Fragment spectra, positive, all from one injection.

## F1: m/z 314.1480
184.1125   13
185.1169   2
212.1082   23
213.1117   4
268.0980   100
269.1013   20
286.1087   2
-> Reads as calcium adduct ion (CaC17H24NO2+). Retention 5.5 min.

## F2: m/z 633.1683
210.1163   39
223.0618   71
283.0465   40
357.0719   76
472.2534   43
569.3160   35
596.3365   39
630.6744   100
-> Reads as siloxane background ion. A better scan would help confirm this. Retention 9.0 min.

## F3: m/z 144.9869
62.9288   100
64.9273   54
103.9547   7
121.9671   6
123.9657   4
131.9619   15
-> Reads as inorganic or metal-containing ion. Retention 10.7 min.

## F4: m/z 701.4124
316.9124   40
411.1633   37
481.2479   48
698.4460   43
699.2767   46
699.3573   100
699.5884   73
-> Best ion formula, uncertain: C42H63KO4P+. This ion alone may not settle the call. Retention 11.0 min.

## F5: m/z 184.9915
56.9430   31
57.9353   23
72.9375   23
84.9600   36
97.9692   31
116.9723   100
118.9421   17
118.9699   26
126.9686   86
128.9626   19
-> Reads as inorganic or metal-containing ion. Retention 12.2 min.

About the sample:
Species: Homo sapiens
Instrument: maXis
Material: standard mix
Run type: standard
Data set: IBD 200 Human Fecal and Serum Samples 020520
